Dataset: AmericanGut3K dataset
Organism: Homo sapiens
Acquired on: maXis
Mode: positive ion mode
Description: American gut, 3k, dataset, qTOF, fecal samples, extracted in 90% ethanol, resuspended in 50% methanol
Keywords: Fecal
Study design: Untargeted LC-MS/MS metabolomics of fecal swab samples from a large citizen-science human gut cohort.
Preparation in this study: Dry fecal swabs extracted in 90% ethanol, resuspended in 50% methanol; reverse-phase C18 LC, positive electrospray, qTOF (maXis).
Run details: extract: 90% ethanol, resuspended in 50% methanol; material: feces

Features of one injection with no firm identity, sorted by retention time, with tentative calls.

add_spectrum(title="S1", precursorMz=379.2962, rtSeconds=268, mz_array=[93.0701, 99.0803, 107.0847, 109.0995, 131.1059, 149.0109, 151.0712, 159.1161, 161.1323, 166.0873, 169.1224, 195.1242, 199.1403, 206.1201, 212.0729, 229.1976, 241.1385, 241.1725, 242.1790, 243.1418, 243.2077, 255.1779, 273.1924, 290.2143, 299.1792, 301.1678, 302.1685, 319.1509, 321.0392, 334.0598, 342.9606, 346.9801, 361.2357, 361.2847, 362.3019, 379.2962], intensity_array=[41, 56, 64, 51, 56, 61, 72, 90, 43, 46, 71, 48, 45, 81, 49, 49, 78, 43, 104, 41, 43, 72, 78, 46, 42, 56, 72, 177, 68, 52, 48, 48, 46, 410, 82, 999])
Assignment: Best ion formula, uncertain: C22H39N2O3+.

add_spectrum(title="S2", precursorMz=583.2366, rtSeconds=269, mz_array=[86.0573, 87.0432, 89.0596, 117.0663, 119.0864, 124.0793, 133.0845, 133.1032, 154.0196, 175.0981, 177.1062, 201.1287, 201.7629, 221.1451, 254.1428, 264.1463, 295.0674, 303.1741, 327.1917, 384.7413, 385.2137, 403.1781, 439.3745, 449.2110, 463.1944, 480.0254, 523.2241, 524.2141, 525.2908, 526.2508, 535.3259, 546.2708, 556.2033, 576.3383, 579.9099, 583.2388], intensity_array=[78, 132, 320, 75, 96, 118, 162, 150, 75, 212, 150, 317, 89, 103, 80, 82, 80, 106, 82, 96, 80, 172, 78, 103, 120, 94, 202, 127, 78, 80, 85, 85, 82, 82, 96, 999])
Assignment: Best ion formula, uncertain: C28H39O13+. This scan alone may not settle the call.

add_spectrum(title="S3", precursorMz=374.2166, rtSeconds=270, mz_array=[93.0683, 95.0489, 96.0882, 107.0788, 119.0858, 120.0930, 121.0691, 123.1202, 130.0747, 131.0872, 133.1004, 135.1218, 150.0417, 154.1385, 159.1175, 175.1091, 177.1260, 178.1301, 195.1370, 213.9425, 228.8465, 229.1657, 237.1463, 239.1646, 247.0443, 297.1685, 298.1609, 301.3385, 307.1621, 312.2497, 315.1868, 328.0111, 328.9969, 329.1645, 339.0029, 349.0004], intensity_array=[135, 333, 75, 107, 270, 119, 107, 101, 97, 113, 487, 75, 72, 91, 569, 79, 654, 116, 101, 104, 91, 97, 324, 94, 104, 999, 75, 82, 113, 97, 126, 85, 91, 91, 132, 97], annotation=["", "C6H7O+", "", "", "C9H11+", "C9H12+•", "", "", "", "", "", "", "", "", "", "", "C12H17O+", "", "C12H19O2+", "", "", "", "", "C14H23O3+", "", "C16H25O5+ loss of C2H7NO2", "", "", "", "", "", "", "", "", "", ""])
Assignment: Best ion formula, uncertain: C18H32NO7+. (p = 0.82).
Ranked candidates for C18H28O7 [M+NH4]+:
- CC12CC=CC3C1CC(O)C2(C)C3OC1OC(CO)C(O)C(O)C1O, p=18%
- CC12CC=CC3(OC4OC(CO)C(O)C(O)C4O)CC1C(O)CC32C, p=4%
- something else, p=78%

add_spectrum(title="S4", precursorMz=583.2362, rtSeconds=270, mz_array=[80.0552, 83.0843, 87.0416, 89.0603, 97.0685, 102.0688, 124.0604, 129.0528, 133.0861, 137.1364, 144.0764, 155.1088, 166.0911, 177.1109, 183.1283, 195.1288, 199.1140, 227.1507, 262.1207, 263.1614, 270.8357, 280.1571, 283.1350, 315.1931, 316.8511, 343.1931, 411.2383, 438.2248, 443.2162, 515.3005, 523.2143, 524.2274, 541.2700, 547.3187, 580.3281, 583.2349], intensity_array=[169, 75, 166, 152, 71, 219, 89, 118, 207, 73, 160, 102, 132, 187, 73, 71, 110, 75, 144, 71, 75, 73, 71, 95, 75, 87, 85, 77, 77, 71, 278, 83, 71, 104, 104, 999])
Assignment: Best ion formula, uncertain: C28H39O13+. This scan alone may not settle the call.

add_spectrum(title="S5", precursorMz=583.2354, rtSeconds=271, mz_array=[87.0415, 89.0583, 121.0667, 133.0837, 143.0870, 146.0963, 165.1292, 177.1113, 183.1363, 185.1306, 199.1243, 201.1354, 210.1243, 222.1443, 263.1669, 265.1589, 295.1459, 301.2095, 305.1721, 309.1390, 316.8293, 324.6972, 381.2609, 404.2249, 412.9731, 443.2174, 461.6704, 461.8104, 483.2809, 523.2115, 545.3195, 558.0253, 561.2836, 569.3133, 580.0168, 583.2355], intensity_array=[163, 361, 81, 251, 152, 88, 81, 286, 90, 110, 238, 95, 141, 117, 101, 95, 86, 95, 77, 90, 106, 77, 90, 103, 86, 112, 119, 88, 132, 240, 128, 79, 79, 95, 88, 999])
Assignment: Best ion formula, uncertain: C28H39O13+. This scan alone may not settle the call.

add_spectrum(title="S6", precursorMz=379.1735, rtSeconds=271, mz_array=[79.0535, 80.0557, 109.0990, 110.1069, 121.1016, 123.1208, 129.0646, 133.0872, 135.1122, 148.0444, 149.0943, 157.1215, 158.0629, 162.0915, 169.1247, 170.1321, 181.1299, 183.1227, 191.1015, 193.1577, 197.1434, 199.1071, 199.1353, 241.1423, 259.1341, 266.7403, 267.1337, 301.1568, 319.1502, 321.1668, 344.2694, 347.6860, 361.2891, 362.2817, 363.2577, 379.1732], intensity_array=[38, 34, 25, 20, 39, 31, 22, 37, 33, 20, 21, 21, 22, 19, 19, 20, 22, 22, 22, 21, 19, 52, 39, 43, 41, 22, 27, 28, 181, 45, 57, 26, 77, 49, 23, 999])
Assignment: Composition C18H28NaO7+; not identified further. This scan alone may not settle the call.

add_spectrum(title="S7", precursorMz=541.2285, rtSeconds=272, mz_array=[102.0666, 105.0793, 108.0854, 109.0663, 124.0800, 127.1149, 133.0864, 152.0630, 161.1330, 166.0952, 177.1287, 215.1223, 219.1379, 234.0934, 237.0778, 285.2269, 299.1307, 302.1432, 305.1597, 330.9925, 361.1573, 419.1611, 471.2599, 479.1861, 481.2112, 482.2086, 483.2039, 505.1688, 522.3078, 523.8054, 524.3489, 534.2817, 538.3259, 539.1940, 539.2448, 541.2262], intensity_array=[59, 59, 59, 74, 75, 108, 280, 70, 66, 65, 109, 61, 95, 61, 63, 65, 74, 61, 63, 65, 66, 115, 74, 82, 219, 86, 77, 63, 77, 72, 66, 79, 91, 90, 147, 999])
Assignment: Fragments with one fitting formula: 161.1330 C12H17+.

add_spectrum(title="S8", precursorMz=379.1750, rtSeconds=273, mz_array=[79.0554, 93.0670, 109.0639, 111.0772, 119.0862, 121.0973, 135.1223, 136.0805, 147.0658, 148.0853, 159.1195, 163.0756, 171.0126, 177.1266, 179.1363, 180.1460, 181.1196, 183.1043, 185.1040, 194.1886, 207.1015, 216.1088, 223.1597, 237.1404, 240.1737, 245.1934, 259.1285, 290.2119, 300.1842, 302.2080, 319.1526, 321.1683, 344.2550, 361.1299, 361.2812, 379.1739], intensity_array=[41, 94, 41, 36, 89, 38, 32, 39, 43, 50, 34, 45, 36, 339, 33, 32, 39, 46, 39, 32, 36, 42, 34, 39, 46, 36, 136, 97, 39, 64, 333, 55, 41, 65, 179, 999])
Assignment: Best ion formula, uncertain: C20H27O7+.

add_spectrum(title="S9", precursorMz=383.1675, rtSeconds=274, mz_array=[77.0375, 79.0554, 83.0117, 89.0579, 93.0742, 99.0777, 99.9863, 105.0683, 121.0982, 123.0814, 123.1152, 133.0798, 135.1223, 136.1211, 137.0957, 153.0533, 179.1469, 181.1031, 181.1182, 185.1346, 198.1551, 203.1337, 215.1530, 239.1590, 263.1233, 321.1676, 323.1453, 323.1824, 324.1456, 331.2128, 347.2239, 365.3105, 365.3306, 375.1227, 381.1859, 383.1670], intensity_array=[11, 15, 10, 11, 20, 18, 11, 12, 132, 9, 11, 9, 9, 9, 16, 11, 12, 9, 10, 11, 9, 9, 14, 10, 30, 54, 161, 20, 12, 10, 11, 13, 11, 12, 166, 999], annotation=["C6H5+", "", "C4H3O2+", "", "", "", "", "", "", "", "", "", "", "", "C9H13O+", "C8H9O3+", "", "", "C9H18NaO2+", "", "", "", "", "", "C13H20NaO4+", "C16H26NaO5+ loss of CH2O3", "C15H24NaO6+ loss of C2H4O2", "", "", "", "", "", "", "", "", "precursor"])
Assignment: Best ion formula, uncertain: C17H28NaO8+. This scan alone may not settle the call. (p = 0.81)

add_spectrum(title="S10", precursorMz=301.1642, rtSeconds=275, mz_array=[79.0526, 81.0686, 83.0852, 91.0539, 93.0697, 105.0670, 117.0527, 121.0576, 121.1019, 122.1071, 123.0050, 125.0575, 143.9777, 147.1151, 159.0560, 161.1307, 171.0106, 181.1282, 183.1058, 197.1513, 207.0575, 219.0873, 239.1610, 241.1798, 242.1433, 299.1837], intensity_array=[46, 68, 35, 33, 335, 168, 43, 50, 999, 184, 50, 68, 60, 41, 74, 132, 46, 50, 60, 60, 39, 43, 54, 62, 58, 37], annotation=["", "C6H9+", "", "", "C7H9+", "", "", "", "C9H13+", "", "", "", "", "", "", "", "", "", "", "", "", "", "", "", "", ""])
Assignment: Composition C15H25O6+; not identified further. This scan alone may not settle the call. (p = 0.93)

add_spectrum(title="S11", precursorMz=383.1679, rtSeconds=275, mz_array=[79.0537, 80.0558, 93.0691, 94.0759, 117.0780, 119.0851, 121.1019, 122.1049, 140.1150, 152.1063, 171.1356, 172.9170, 203.1021, 203.1440, 204.1004, 237.0700, 263.1264, 268.1804, 290.8373, 298.0470, 301.1610, 304.3397, 321.1660, 322.1732, 323.1440, 324.1492, 346.7608, 348.0162, 365.3047, 367.7712, 381.1384, 381.1886, 381.2328, 381.2603, 381.3118, 383.1670], intensity_array=[21, 10, 35, 10, 6, 7, 101, 16, 5, 9, 6, 7, 10, 7, 5, 6, 23, 7, 7, 6, 12, 11, 19, 7, 122, 12, 6, 6, 10, 6, 12, 127, 7, 7, 6, 999], annotation=["C6H7+", "", "C7H9+", "", "", "C9H11+", "C9H13+", "", "", "", "", "", "", "", "", "", "C15H19O4+", "", "", "", "C13H26NaO6+ loss of C4H2O2", "", "C16H26NaO5+ loss of CH2O3", "", "C15H24NaO6+ loss of C2H4O2", "", "", "", "", "", "", "", "", "", "", "precursor"])
Assignment: Ion C17H28NaO8+, likely [M+Na]+ of C17H28O8; structure open. Likely class: Carboxylic acids and derivatives. (p = 0.95).
Ranked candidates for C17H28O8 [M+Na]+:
- 4,6,8-triacetyloxynonan-2-yl acetate, CC(=O)OC(C)CC(CC(CC(C)OC(C)=O)OC(C)=O)OC(C)=O, p=30%
- [5-acetyloxy-3,3-bis(2-acetyloxyethyl)pentyl] acetate, CC(=O)OCCC(CCOC(C)=O)(CCOC(C)=O)CCOC(C)=O, p=20%
- [(2R,3R,4R,5S)-3,4,5-triacetyloxynonan-2-yl] acetate, CCCCC(OC(C)=O)C(OC(C)=O)C(OC(C)=O)C(C)OC(C)=O, p=7%
- [(2S,3S,4R)-2,3,4-triacetyloxynonyl] acetate, CCCCCC(OC(C)=O)C(OC(C)=O)C(COC(C)=O)OC(C)=O, p=4%
- something else, p=39%

add_spectrum(title="S12", precursorMz=301.1643, rtSeconds=276, mz_array=[79.0543, 83.0816, 91.0544, 93.0701, 97.0572, 97.0864, 105.0453, 115.0411, 116.0613, 120.9947, 121.1006, 122.1022, 135.1219, 139.1165, 145.0632, 145.0828, 161.1321, 163.1141, 177.1190, 181.1092, 181.1270, 199.1692, 203.9792, 212.0863, 213.0454, 242.1578, 249.0864, 258.9341, 266.9178, 273.0602, 283.0925, 288.7160, 289.0480, 292.0837, 299.1558, 299.1995], intensity_array=[121, 40, 53, 244, 40, 36, 45, 65, 31, 73, 999, 131, 79, 70, 65, 70, 45, 34, 26, 39, 71, 48, 34, 49, 43, 49, 49, 70, 34, 34, 39, 40, 46, 43, 34, 46], annotation=["C6H7+", "", "C7H7+", "C7H9+", "", "", "", "", "", "", "C9H13+", "", "", "", "", "", "C12H17+", "", "", "", "", "C12H23O2+", "", "", "", "", "", "", "", "", "", "", "", "", "", ""])
Assignment: Ion C15H25O6+, likely [M+H]+ of C15H24O6; structure open. (p = 0.79)

add_spectrum(title="S13", precursorMz=383.1675, rtSeconds=276, mz_array=[79.0546, 82.9924, 83.0868, 93.0702, 94.0720, 119.0852, 121.1014, 122.1032, 137.0945, 139.1106, 161.1314, 171.0927, 179.1471, 181.1265, 197.0335, 199.1281, 203.1050, 241.1433, 261.1478, 263.1279, 301.1618, 302.1642, 307.3221, 321.1695, 323.1461, 324.1484, 342.1834, 357.1974, 362.2837, 381.1874, 383.1665], intensity_array=[26, 5, 6, 32, 6, 9, 102, 6, 11, 11, 17, 5, 6, 9, 7, 8, 7, 6, 13, 28, 9, 6, 7, 41, 102, 20, 6, 7, 5, 232, 999], annotation=["C6H7+", "", "", "C7H9+", "", "", "C9H13+", "", "", "C9H15O+", "C12H17+", "", "", "", "", "", "", "", "C16H21O3+", "C15H19O4+", "", "", "", "", "C15H24NaO6+ loss of C2H4O2", "", "", "", "", "", "precursor"])
Assignment: Ion C17H28NaO8+, likely [M+Na]+ of C17H28O8; structure open. Likely class: Carboxylic acids and derivatives. (p = 0.97).
Ranked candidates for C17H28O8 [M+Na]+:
- 4,6,8-triacetyloxynonan-2-yl acetate, CC(=O)OC(C)CC(CC(CC(C)OC(C)=O)OC(C)=O)OC(C)=O, p=25%
- [5-acetyloxy-3,3-bis(2-acetyloxyethyl)pentyl] acetate, CC(=O)OCCC(CCOC(C)=O)(CCOC(C)=O)CCOC(C)=O, p=23%
- [(2R,3R,4R,5S)-3,4,5-triacetyloxynonan-2-yl] acetate, CCCCC(OC(C)=O)C(OC(C)=O)C(OC(C)=O)C(C)OC(C)=O, p=8%
- something else, p=44%

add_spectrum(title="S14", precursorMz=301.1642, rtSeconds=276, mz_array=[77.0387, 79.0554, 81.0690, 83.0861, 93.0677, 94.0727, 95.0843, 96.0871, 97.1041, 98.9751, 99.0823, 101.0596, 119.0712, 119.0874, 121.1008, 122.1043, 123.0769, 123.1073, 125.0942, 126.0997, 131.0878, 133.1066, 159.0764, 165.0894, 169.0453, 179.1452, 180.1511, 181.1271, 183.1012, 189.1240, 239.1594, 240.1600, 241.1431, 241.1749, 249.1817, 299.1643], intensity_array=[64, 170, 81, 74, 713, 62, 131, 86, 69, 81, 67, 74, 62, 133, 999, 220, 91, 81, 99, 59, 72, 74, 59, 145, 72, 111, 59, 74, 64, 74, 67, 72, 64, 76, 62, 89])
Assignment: Best ion formula, uncertain: C15H25O6+.

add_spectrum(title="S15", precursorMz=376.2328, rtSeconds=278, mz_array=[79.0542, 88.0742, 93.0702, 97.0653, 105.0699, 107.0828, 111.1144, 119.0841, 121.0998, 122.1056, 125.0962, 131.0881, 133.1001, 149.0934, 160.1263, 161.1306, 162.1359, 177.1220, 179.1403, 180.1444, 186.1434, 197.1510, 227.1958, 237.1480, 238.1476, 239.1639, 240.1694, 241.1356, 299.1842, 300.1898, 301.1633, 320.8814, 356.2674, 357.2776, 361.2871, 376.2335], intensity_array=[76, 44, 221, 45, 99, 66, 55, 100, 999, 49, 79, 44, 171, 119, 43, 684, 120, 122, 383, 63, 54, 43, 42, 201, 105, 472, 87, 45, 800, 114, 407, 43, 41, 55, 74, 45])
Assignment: Composition C18H34NO7+; not identified further. This scan alone may not settle the call.
